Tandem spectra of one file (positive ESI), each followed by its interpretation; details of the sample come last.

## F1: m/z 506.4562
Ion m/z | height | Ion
161.1311 | 8.0 | 
163.1486 | 7.4 | 
177.1627 | 21.4 | C13H21+
195.1727 | 23.9 | 
196.1791 | 6.8 | 
212.1999 | 100.0 | C13H26NO+
213.2011 | 14.0 | 
230.2115 | 16.3 | C13H28NO2+
359.0277 | 16.7 | 
503.4010 | 11.0 | 
Call: Probably Cer 32:3;O2, C32H59NO3, as [M+H]+. This scan alone may not settle the call. Estimated probability 0.71. It comes off at 405 s.

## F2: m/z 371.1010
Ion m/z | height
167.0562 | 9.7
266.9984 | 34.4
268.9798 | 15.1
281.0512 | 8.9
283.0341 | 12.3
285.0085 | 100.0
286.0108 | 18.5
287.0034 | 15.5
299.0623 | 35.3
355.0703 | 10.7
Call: Reads as siloxane background ion. Estimated probability 0.95. It comes off at 407 s.

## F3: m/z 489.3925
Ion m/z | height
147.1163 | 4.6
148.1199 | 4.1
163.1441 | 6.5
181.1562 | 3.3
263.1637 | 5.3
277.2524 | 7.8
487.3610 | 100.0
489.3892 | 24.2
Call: Ion formula C29H54NaO4+; adduct and structure open. This ion alone may not settle the call. Some main peaks are unassigned, so the spectrum may be mixed. It comes off at 412 s.

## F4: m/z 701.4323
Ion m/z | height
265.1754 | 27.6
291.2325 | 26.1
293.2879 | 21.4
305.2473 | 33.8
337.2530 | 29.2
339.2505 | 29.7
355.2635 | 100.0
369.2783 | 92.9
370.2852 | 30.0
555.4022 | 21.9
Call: No formula scored well. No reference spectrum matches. It comes off at 415 s.

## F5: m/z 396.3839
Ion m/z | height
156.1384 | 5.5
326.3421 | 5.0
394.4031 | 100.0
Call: Tentative composition C25H50NO2+. This scan alone may not settle the call. Some main peaks are unassigned, so the spectrum may be mixed. It comes off at 419 s.

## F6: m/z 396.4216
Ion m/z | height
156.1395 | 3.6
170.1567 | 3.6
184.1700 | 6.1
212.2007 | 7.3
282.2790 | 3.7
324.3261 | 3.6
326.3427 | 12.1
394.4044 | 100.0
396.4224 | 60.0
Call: Candidate ion formulas, none certain: C26H54NO+, score 0.63. The first would be C26H53NO as [M+H]+. If C26H54NO+: fragments: 326.3427 C21H44NO+, 212.2007 C13H26NO+, 184.1700 C11H22NO+. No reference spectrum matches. It comes off at 425 s.

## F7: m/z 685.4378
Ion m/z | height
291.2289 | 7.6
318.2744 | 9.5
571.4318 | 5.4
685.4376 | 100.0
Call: Ion formula C42H63NaO4P+; adduct and structure open. This ion alone may not settle the call. It comes off at 460 s.

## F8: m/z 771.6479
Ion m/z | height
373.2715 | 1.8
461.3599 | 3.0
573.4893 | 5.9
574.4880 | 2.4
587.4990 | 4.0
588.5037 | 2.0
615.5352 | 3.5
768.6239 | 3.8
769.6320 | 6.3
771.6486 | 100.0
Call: Tentative composition C47H88NaO6+. This scan alone may not settle the call. It comes off at 663 s.

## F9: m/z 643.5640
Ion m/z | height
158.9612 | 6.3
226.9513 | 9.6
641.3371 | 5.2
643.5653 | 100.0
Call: Tentative composition C42H75O4+. This scan alone may not settle the call. It comes off at 665 s.

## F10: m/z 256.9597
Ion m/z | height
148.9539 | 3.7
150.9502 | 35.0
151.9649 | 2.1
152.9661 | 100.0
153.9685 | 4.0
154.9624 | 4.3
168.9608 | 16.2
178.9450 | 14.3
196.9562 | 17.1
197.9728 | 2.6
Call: Reads as inorganic or metal-containing ion. Estimated probability 0.80. It comes off at 676 s.

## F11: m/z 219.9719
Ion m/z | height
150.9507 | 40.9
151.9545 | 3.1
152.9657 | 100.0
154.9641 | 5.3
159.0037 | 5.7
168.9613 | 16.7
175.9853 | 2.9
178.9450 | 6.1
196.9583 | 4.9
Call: Reads as inorganic or metal-containing ion. Estimated probability 0.80. It comes off at 679 s.

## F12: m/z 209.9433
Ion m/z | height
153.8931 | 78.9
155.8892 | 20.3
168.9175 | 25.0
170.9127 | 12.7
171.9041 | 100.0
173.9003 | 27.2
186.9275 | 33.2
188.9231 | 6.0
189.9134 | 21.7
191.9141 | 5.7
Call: Reads as inorganic or metal-containing ion. Estimated probability 0.80. It comes off at 679 s.

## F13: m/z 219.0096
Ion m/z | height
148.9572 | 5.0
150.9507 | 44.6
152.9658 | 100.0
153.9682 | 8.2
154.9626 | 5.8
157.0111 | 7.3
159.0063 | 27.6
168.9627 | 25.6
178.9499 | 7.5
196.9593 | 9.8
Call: Reads as inorganic or metal-containing ion. Estimated probability 0.80. It comes off at 683 s.

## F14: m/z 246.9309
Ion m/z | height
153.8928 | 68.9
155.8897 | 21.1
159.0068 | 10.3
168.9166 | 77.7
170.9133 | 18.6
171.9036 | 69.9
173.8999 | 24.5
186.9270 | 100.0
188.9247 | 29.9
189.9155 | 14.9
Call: Reads as inorganic or metal-containing ion. Estimated probability 0.80. It comes off at 686 s.

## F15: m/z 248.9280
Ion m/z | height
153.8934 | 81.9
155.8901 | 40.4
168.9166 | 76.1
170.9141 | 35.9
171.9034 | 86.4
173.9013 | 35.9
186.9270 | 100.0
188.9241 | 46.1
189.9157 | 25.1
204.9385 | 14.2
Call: Reads as inorganic or metal-containing ion. Estimated probability 0.80. It comes off at 687 s.

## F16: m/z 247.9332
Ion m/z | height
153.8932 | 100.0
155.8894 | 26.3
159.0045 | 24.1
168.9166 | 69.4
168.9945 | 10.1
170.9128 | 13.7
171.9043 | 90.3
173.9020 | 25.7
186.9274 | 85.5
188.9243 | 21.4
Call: Reads as inorganic or metal-containing ion. Estimated probability 0.80. It comes off at 716 s.

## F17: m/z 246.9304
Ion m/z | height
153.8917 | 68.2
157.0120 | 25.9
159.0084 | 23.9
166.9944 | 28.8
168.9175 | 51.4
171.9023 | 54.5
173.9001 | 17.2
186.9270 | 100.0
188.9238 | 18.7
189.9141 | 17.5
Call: Reads as inorganic or metal-containing ion. Estimated probability 0.80. It comes off at 722 s.

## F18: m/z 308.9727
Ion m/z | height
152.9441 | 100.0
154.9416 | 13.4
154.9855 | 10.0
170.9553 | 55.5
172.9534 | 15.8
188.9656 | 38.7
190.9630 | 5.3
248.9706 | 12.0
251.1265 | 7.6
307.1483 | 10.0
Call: Reads as inorganic or metal-containing ion. Estimated probability 0.80. It comes off at 723 s.

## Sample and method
Instrument: maXis
Study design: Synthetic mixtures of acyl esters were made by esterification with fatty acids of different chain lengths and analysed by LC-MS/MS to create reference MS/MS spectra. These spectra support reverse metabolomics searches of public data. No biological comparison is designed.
Method: LC-MS/MS, maXis Q-ToF, positive mode
Run type: standard
Material: synthetic acyl ester mixture with fatty acid C19:2
Data set: Synthetic mixtures of acyl esters
Keywords: acyl esters, lipid
